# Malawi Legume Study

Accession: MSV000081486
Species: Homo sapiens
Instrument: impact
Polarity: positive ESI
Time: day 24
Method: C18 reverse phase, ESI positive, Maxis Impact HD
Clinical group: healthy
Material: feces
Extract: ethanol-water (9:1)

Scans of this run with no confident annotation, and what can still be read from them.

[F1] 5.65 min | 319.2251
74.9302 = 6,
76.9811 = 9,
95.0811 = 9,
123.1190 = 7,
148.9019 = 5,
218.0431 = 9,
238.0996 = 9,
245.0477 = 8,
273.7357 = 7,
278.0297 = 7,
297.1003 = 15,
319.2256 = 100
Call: Best ion formula, uncertain: C20H31O3+. A better scan would help confirm this.

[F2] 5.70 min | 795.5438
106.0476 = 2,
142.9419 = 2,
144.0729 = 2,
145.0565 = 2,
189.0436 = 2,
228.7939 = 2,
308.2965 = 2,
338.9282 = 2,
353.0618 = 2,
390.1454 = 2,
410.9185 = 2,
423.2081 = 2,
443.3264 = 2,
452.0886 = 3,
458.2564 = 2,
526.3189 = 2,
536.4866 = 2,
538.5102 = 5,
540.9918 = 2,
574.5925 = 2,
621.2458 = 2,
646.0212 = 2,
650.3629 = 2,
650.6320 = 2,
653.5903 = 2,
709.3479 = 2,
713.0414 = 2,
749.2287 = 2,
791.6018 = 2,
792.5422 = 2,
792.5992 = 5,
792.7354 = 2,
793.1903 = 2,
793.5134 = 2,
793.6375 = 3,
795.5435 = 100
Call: Best ion formula, uncertain: C39H80NaO14+. Another ion of the same compound would help confirm this.

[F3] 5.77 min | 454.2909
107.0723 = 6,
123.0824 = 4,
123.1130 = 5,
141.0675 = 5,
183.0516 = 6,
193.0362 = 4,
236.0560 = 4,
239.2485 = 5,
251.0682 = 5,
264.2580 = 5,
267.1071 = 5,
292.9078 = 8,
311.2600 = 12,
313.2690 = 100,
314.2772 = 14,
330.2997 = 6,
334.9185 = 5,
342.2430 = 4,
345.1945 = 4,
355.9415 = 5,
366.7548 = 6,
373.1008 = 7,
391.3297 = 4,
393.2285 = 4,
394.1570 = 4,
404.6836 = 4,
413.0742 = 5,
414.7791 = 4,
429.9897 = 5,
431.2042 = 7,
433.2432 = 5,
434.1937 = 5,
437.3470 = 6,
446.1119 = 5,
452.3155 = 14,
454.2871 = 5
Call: Best ion formula, uncertain: C21H45NO7P+.

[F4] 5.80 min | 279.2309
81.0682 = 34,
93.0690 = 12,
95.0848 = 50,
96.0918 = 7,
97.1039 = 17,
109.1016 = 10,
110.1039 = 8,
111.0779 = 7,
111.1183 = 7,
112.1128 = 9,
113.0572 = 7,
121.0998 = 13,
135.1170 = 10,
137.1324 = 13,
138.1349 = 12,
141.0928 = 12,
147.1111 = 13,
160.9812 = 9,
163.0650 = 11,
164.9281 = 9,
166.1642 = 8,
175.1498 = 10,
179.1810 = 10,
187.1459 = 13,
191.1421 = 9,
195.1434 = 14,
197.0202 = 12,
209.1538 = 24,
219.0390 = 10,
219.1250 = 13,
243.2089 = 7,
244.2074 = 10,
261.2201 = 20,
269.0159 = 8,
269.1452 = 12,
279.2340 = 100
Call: Best ion formula, uncertain: C18H31O2+.

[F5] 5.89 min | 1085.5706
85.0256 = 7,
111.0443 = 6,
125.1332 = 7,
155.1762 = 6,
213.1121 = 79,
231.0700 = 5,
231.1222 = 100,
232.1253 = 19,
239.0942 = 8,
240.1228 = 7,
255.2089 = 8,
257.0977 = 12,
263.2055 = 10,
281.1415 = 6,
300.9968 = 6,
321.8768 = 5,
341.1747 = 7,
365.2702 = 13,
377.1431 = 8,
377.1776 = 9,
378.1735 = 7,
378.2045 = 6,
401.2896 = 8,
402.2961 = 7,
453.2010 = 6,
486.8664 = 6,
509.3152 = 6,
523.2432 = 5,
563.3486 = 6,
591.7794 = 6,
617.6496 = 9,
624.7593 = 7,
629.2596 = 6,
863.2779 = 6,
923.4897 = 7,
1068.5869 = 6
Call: Likely formula C51H88O24 ([M+H]+, ion C51H89O24+). A better scan would help confirm this. Confidence 0.87.
Assigned peaks: 923.4897 = C44H75O20+; 509.3152 = C28H45O8+; 401.2896 = C22H41O6+; 377.1776 = C24H25O4+; 377.1431 = C16H25O10+; 365.2702 = C22H37O4+; 341.1747 = C21H25O4+; 257.0977 = C19H13O+; 255.2089 = C19H27+; 231.1222 = C11H19O5+; 231.0700 = C6H15O9+; 213.1121 = C11H17O4+; 125.1332 = C9H17+; 111.0443 = C6H7O2+

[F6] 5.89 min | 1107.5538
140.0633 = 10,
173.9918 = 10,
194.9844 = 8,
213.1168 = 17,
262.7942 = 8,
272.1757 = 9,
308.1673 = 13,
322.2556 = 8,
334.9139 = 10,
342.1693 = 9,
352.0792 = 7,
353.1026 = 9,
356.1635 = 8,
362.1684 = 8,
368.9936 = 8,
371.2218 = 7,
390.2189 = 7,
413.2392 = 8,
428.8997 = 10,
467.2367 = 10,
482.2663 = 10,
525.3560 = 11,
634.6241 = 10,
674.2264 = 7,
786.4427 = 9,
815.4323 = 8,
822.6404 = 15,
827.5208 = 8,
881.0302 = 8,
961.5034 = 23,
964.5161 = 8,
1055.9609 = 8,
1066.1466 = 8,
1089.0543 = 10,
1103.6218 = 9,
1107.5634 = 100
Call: Best ion formula, uncertain: C53H87O24+. A better scan would help confirm this. Confidence 0.76.
Candidates for C53H86O24 [M+H]+, with the chance of each: CC1OC(OC2C(O)C3(CO)C(O)CC4(C)C(=CCC5C6(C)CCC(OC7OC(C(=O)O)C(O)C(OC8OC(CO)C(O)C8O)C7OC7OC(CO)C(O)C(O)C7O)C(C)(C)C6CCC54C)C3CC2(C)C)C(O)C(O)C1O (6%); CC1OC(OC2C(OC3C(O)C(C(=O)O)OC(OC4CCC5(C)C(CCC6(C)C5CC=C5C7CC(C)(C)C(O)C(O)C7(CO)C(O)CC56C)C4(C)C)C3OC3OC(CO)C(O)C(O)C3O)OCC(O)C2O)C(O)C(O)C1O (6%); not listed (88%)
Assigned peaks: 1107.5634 = C53H87O24+ (precursor); 961.5034 = C47H77O20+; 827.5208 = C44H75O14+; 815.4323 = C37H67O19+; 467.2367 = C35H31O+; 413.2392 = C18H37O10+; 371.2218 = C23H31O4+; 368.9936 = C10H9O15+; 353.1026 = C20H17O6+

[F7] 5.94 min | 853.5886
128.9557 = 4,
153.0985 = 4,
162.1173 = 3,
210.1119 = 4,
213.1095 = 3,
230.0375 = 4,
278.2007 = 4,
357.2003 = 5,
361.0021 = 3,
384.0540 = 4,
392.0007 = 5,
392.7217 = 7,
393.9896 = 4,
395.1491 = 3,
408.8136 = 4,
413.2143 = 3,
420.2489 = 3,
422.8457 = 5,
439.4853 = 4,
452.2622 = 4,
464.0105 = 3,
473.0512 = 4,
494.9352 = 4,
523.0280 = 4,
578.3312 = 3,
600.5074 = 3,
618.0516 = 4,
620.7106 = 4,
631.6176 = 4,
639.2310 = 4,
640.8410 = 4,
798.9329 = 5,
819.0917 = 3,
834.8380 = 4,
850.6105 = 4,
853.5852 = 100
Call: Ion formula C42H86NaO15+; adduct and structure open. Another ion of the same compound would help confirm this.

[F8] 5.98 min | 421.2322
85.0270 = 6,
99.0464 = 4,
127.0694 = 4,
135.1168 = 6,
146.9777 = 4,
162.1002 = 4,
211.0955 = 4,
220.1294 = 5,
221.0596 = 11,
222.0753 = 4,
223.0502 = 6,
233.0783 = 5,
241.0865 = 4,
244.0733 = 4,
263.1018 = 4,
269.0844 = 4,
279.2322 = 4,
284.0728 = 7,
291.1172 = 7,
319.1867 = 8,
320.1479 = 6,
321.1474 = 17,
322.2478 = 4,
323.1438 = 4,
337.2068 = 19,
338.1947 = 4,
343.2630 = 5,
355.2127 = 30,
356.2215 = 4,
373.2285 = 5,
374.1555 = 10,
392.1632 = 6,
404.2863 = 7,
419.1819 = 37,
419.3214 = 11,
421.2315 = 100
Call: Best ion formula, uncertain: C18H39NaO7P+. Some main peaks are unassigned, so the spectrum may be mixed.

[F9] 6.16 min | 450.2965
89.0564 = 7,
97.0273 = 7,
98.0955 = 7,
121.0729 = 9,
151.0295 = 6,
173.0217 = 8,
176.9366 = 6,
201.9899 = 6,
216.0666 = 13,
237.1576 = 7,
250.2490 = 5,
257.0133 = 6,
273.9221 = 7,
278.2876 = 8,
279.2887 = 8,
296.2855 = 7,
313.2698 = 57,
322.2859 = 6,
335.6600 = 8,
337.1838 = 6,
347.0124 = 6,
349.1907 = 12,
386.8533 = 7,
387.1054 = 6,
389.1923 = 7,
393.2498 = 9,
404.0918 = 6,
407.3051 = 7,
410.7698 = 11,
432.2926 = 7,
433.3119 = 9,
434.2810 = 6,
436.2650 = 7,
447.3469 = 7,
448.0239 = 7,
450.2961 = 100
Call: Best ion formula, uncertain: C22H45NO6P+. A better scan would help confirm this.

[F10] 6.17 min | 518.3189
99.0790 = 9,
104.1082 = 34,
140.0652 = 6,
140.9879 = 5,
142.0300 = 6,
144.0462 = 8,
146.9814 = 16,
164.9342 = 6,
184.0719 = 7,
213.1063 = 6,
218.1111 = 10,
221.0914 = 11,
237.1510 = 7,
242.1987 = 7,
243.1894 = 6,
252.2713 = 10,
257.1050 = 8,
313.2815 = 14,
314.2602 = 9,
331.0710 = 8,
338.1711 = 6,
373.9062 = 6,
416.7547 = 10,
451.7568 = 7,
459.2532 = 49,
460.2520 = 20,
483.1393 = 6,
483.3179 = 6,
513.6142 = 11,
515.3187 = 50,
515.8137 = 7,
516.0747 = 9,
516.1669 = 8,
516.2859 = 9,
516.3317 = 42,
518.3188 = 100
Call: Ion formula C24H50NNaO7P+; adduct and structure open. A better scan would help confirm this.

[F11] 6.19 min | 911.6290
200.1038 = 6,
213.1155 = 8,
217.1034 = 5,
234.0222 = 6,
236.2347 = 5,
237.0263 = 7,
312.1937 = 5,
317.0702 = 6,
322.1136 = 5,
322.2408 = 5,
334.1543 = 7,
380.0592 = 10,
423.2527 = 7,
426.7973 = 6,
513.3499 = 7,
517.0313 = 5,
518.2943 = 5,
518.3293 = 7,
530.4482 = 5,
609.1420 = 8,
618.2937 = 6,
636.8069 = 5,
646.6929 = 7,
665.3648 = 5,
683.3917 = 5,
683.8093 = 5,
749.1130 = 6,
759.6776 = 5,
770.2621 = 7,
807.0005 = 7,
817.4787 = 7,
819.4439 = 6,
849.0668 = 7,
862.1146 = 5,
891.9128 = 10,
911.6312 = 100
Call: Best ion formula, uncertain: C45H92NaO16+. Another ion of the same compound would help confirm this.

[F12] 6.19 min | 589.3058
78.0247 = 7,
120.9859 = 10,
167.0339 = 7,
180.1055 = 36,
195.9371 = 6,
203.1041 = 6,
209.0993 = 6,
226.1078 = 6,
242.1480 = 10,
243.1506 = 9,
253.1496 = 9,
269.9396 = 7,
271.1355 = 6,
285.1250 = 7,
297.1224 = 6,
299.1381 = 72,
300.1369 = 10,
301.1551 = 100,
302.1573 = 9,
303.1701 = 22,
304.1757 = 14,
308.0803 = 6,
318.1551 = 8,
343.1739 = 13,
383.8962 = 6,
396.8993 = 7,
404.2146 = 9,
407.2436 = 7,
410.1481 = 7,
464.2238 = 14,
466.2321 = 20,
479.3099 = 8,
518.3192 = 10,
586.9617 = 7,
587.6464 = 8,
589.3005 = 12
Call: Likely formula C33H40N4O6 ([M+H]+, ion C33H41N4O6+). Class: Tetrapyrroles and derivatives. A better scan would help confirm this. Confidence 0.85.
Candidates for C33H40N4O6 [M+H]+, with the chance of each: C=CC1=C(C)C(Cc2[nH]c(Cc3[nH]c(CC4NC(=O)C(C)=C4C=C)c(C)c3CCC(=O)O)c(CCC(=O)O)c2C)NC1=O (17%); not listed (83%)
Assigned peaks: 589.3005 = C33H41N4O6+ (precursor); 466.2321 = C26H32N3O5+; 464.2238 = C31H30NO3+; 304.1757 = C14H26NO6+; 303.1701 = C17H23N2O3+; 301.1551 = C17H21N2O3+; 299.1381 = C17H19N2O3+; 297.1224 = C17H17N2O3+; 285.1250 = C16H17N2O3+; 253.1496 = C8H21N4O5+; 243.1506 = C15H19N2O+; 226.1078 = C11H16NO4+; 203.1041 = C8H15N2O4+; 167.0339 = C8H7O4+

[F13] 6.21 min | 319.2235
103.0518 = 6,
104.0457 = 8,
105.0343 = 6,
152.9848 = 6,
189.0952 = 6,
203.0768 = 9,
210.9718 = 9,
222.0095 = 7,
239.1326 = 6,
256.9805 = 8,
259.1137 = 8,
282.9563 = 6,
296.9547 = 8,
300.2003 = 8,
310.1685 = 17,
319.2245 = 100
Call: Ion formula C18H32NaO3+; adduct and structure open. Another ion of the same compound would help confirm this.

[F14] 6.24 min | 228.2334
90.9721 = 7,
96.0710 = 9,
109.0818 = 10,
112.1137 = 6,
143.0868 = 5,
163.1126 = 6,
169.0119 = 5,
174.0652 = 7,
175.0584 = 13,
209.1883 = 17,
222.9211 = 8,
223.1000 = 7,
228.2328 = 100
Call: Best ion formula, uncertain: C14H30NO+. A better scan would help confirm this.

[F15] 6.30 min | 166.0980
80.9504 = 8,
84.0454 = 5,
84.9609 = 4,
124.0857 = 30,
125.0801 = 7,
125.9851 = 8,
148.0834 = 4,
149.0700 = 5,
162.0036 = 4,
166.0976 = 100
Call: Best ion formula, uncertain: C8H12N3O+. A better scan would help confirm this. Confidence 0.70.
Assigned peaks: 166.0976 = C8H12N3O+ (precursor); 149.0700 = C8H9N2O+; 124.0857 = C6H10N3+; 84.0454 = C4H6NO+
